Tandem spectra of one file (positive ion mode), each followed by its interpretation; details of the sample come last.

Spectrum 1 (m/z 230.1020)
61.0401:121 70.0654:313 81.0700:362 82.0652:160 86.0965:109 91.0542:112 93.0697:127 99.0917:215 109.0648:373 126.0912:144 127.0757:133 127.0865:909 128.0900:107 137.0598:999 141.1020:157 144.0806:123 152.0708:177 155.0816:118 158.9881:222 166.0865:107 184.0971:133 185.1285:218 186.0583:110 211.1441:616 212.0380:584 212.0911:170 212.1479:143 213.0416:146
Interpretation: A weak lead: FA 8:2;O2 amide of glycine, C10H15NO5, [M+H]+. Eluted at 1.8 min.

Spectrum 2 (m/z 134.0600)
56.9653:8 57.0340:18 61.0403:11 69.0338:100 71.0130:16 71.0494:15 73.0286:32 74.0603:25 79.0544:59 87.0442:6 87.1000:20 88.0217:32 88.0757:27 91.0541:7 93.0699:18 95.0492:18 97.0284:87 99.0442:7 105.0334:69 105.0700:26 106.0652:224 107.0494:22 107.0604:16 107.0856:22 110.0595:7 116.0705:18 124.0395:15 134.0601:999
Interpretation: Ion C8H8NO+, likely [M+H]+ of C8H7NO; structure open. Eluted at 1.8 min.
Peak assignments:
  57.0340 C3H5O+
  69.0338 C4H5O+
  79.0544 C6H7+
  95.0492 C6H7O+
  105.0334 C7H5O+
  106.0652 C7H8N+
  107.0494 C7H7O+
  134.0601 precursor
Chance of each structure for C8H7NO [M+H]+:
  2-Oxindole, O=C1Cc2ccccc2N1 (0.19)
  3-hydroxyindole, Oc1c[nH]c2ccccc12 (0.13)
  Mandelonitrile, N#CC(O)c1ccccc1 (0.07)
  5-hydroxyindole, Oc1ccc2[nH]ccc2c1 (0.03)
  something else (0.58)

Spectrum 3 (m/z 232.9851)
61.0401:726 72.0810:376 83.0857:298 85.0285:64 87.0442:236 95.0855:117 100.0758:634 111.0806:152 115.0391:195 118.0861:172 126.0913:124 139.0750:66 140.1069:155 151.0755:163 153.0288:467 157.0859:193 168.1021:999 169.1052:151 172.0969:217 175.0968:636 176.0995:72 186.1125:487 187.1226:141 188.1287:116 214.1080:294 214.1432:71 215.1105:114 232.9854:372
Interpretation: Losses from the precursor: SO3 to 153.0288. Small ions: 153.0288 C6H5N2O3+, 85.0285 C4H5O2+. No formula scored well. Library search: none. Eluted at 1.8 min.

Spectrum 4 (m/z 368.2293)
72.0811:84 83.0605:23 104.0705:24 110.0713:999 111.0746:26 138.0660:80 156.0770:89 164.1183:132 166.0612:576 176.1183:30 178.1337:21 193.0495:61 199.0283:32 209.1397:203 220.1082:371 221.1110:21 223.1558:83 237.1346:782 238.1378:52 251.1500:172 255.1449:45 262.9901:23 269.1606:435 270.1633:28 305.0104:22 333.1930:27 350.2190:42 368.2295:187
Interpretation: [M+H]+ of C17H29N5O4; a weak lead is CC(C)CC(NC(=O)C(Cc1cnc[nH]1)NC(=O)C(N)C(C)C)C(=O)O or something close to it. Class: Polypeptides. Eluted at 1.8 min.
Peak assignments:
  72.0811 C4H10N+
  110.0713 C5H8N3+
  138.0660 C6H8N3O+
  156.0770 C6H10N3O2+
  164.1183 C9H14N3+
  166.0612 C7H8N3O2+
  193.0495 C10H9O4+
  209.1397 C10H17N4O+
  220.1082 C11H14N3O2+
  223.1558 C11H19N4O+
  237.1346 C11H17N4O2+
  251.1500 C12H19N4O2+
  255.1449 C11H19N4O3+
  269.1606 C12H21N4O3+
  350.2190 C17H28N5O3+
  368.2295 precursor
Chance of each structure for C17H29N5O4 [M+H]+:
  CCC(C)C(NC(=O)C(Cc1cnc[nH]1)NC(=O)C(N)C(C)C)C(=O)O (0.12)
  CC(C)CC(NC(=O)C(Cc1cnc[nH]1)NC(=O)C(N)C(C)C)C(=O)O (0.12)
  something else (0.76)

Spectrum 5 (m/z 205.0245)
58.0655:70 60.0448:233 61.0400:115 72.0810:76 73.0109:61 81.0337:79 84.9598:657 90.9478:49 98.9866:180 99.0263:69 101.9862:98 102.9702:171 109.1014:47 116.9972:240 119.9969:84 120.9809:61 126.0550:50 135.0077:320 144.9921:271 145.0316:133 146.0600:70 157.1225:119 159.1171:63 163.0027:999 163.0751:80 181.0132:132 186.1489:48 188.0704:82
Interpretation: Likely calcium adduct ion: CaC3H9N4O4+. Eluted at 1.8 min.

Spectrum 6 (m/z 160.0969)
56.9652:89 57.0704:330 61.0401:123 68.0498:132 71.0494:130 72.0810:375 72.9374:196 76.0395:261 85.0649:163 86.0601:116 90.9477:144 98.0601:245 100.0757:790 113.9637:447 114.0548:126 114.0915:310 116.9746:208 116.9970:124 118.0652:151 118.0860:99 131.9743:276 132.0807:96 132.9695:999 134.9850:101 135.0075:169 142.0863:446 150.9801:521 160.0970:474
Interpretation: Ion C7H14NO3+, likely [M+H]+ of C7H13NO3; structure open. Eluted at 1.8 min.

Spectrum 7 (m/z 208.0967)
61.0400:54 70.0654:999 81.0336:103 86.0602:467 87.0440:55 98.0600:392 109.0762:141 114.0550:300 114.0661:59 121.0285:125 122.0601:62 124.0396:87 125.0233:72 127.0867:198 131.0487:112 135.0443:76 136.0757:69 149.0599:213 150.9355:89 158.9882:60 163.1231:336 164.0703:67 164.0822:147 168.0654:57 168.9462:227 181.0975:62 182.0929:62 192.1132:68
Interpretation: Tentative composition C11H14NO3+. Eluted at 1.8 min.
Peak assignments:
  70.0654 C4H8N+
  81.0336 C5H5O+
  86.0602 C4H8NO+
  87.0440 C4H7O2+
  98.0600 C5H8NO+
  114.0550 C5H8NO2+
  121.0285 C7H5O2+
  122.0601 C7H8NO+
  124.0396 C6H6NO2+
  125.0233 C6H5O3+
  131.0487 C9H7O+
  135.0443 C8H7O2+
  136.0757 C8H10NO+
  149.0599 C9H9O2+
  164.0703 C9H10NO2+
  164.0822 C10H12O2+•
  168.0654 C8H10NO3+

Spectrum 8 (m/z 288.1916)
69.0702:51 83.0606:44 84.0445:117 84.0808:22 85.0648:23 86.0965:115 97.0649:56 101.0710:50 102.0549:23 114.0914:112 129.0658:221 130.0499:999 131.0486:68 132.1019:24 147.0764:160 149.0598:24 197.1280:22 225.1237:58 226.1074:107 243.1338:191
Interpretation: Likely the lipid FA 8:1 amide of glutamine (C13H22N2O4, [M+NH4]+). Eluted at 1.8 min.
Peak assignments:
  69.0702 C5H9+
  83.0606 C4H7N2+
  84.0445 C4H6NO+
  86.0965 C5H12N+
  97.0649 C6H9O+
  101.0710 C4H9N2O+
  114.0914 C6H12NO+
  129.0658 C5H9N2O2+
  130.0499 C5H8NO3+
  131.0486 C9H7O+
  147.0764 C5H11N2O3+
  225.1237 C11H17N2O3+
  243.1338 C11H19N2O4+

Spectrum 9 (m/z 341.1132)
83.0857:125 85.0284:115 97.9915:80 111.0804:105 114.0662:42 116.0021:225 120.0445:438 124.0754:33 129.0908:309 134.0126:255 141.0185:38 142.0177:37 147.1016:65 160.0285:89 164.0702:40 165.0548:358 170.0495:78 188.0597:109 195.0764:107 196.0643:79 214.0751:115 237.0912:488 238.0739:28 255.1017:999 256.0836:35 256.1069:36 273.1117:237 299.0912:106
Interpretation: Small ions: 147.1016 C7H15O3+, 129.0908 C7H13O2+, 111.0804 C7H11O+, 85.0284 C4H5O2+, 83.0857 C6H11+. No formula scored well. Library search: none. Eluted at 1.8 min.

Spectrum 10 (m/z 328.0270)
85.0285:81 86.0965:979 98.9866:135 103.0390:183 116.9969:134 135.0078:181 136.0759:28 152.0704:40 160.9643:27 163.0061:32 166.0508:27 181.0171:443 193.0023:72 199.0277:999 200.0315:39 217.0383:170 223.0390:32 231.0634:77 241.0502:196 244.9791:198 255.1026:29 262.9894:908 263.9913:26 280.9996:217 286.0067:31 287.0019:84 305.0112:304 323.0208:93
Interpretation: Likely metal adduct ion. Eluted at 1.8 min.

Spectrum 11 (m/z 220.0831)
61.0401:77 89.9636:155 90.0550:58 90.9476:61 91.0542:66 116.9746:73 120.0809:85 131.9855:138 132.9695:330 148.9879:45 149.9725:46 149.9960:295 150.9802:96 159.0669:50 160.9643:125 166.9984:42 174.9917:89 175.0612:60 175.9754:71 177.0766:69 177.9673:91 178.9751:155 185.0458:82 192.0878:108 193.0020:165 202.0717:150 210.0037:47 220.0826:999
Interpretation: Tentative composition C9H10N5O2+. This spectrum alone may not be enough to confirm it. Much of the strong signal is not assigned to this ion. Eluted at 1.8 min.

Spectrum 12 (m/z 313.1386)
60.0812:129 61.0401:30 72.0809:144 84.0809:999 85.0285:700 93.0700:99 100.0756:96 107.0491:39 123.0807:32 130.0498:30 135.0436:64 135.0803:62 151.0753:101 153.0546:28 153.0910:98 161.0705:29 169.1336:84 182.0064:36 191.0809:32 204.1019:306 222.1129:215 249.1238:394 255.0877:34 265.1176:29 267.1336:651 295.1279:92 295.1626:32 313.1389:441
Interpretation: Tentative composition C14H21N2O6+. A better scan would help confirm this. Eluted at 1.8 min.
Peak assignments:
  60.0812 C3H10N+
  72.0809 C4H10N+
  84.0809 C5H10N+
  85.0285 C4H5O2+
  93.0700 C7H9+
  100.0756 C5H10NO+
  135.0436 C8H7O2+
  135.0803 C9H11O+
  151.0753 C9H11O2+
  153.0910 C9H13O2+
  169.1336 C9H17N2O+
  204.1019 C12H14NO2+
  222.1129 C12H16NO3+
  249.1238 C13H17N2O3+
  267.1336 C13H19N2O4+
  295.1279 C14H19N2O5+
  313.1389 precursor

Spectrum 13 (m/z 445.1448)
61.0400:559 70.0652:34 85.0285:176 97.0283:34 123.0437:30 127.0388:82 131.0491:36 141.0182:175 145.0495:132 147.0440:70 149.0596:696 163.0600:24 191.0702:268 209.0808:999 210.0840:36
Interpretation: Formula candidates: C18H25N2O11+ (94% of fragment height). The first would be C18H24N2O11 as [M+H]+. Under C18H25N2O11+: main product ions: 209.0808 C11H13O4+, 191.0702 C11H11O3+, 149.0596 C9H9O2+, 147.0440 C9H7O2+, 145.0495 C6H9O4+, 141.0182 C6H5O4+, 127.0388 C6H7O3+, 85.0285 C4H5O2+. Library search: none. Eluted at 1.8 min.

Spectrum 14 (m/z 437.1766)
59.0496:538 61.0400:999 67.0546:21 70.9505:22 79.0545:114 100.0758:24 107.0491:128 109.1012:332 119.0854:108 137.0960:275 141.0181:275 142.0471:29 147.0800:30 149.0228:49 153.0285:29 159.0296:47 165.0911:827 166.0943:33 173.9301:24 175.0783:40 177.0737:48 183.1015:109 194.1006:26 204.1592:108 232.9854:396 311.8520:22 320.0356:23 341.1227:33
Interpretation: Tentative composition C17H29N2O11+. Eluted at 1.8 min.
Peak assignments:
  59.0496 C3H7O+
  79.0545 C6H7+
  107.0491 C7H7O+
  109.1012 C8H13+
  119.0854 C9H11+
  137.0960 C9H13O+
  141.0181 C6H5O4+
  149.0228 C8H5O3+
  159.0296 C6H7O5+
  165.0911 C10H13O2+
  183.1015 C10H15O3+
  204.1592 C10H22NO3+

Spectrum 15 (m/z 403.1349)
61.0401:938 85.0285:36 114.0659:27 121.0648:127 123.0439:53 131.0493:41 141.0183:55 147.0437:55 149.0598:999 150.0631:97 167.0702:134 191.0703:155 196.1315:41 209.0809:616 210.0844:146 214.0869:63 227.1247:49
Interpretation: Formula candidates: C16H23N2O10+ (93% of fragment height). The first would be C16H22N2O10 as [M+H]+. Under C16H23N2O10+: fragments: 214.0869 C13H12NO2+, 209.0809 C11H13O4+, 191.0703 C11H11O3+, 167.0702 C9H11O3+, 149.0598 C9H9O2+, 147.0437 C9H7O2+, 141.0183 C6H5O4+, 131.0493 C9H7O+, 123.0439 C7H7O2+, 121.0648 C8H9O+. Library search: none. Eluted at 1.8 min.

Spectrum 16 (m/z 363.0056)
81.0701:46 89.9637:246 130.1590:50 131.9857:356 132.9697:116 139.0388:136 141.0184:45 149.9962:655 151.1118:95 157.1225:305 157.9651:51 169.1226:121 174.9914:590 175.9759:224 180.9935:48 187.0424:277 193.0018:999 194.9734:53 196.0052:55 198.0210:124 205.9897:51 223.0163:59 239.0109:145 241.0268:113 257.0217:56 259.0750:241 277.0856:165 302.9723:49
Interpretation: Small ions: 157.1225 C9H17O2+, 151.1118 C10H15O+, 139.0388 C7H7O3+. No formula scored well. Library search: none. Eluted at 1.8 min.

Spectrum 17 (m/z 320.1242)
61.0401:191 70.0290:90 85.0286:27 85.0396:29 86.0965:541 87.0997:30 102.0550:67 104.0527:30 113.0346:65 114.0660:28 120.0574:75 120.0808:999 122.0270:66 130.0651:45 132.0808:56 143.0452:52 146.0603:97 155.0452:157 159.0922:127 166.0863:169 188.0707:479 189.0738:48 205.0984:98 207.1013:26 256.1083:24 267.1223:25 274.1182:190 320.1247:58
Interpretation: [M+H]+ of C15H17N3O5; a weak lead is aspartyltryptophan, NC(CC(=O)O)C(=O)NC(Cc1c[nH]c2ccccc12)C(=O)O or something close to it. Class: Carboxylic acids and derivatives. Eluted at 1.8 min.
Peak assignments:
  70.0290 C3H4NO+
  86.0965 C5H12N+
  102.0550 C4H8NO2+
  113.0346 C4H5N2O2+
  120.0808 C8H10N+
  130.0651 C9H8N+
  132.0808 C9H10N+
  143.0452 C5H7N2O3+
  146.0603 C9H8NO+
  155.0452 C6H7N2O3+
  159.0922 C10H11N2+
  166.0863 C9H12NO2+
  188.0707 C11H10NO2+
  274.1182 C14H16N3O3+
  320.1247 precursor
Chance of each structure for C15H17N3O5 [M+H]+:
  aspartyltryptophan, NC(CC(=O)O)C(=O)NC(Cc1c[nH]c2ccccc12)C(=O)O (0.19)
  something else (0.81)

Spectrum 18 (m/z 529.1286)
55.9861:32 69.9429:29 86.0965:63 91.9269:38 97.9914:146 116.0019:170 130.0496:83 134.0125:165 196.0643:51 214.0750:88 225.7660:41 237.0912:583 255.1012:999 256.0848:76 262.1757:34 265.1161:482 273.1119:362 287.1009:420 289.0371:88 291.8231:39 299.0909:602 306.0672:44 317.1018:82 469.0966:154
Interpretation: Small ions: 130.0496 C5H8NO3+, 86.0965 C5H12N+. No formula scored well. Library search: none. Eluted at 1.9 min.

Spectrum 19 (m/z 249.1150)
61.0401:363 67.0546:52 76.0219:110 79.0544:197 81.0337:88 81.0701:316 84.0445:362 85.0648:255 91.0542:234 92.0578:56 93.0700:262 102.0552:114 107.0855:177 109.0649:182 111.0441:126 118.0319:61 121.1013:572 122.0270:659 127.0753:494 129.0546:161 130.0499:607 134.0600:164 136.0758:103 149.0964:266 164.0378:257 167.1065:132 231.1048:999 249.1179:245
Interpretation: Losses from the precursor: H2O to 231.1048. Small ions: 129.0546 C6H9O3+, 127.0753 C7H11O2+, 121.1013 C9H13+, 107.0855 C8H11+, 93.0700 C7H9+, 91.0542 C7H7+, 85.0648 C5H9O+, 81.0701 C6H9+, 79.0544 C6H7+, 67.0546 C5H7+. Often a marker: 91.0542 (benzyl or tropylium); isomers are possible. No formula scored well. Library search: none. Eluted at 1.9 min.

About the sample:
Organism or sample type: Homo sapiens
Instrument: Q Exactive
Run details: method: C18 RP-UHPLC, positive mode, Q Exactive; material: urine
Data set: IIN - Seed Urine Data
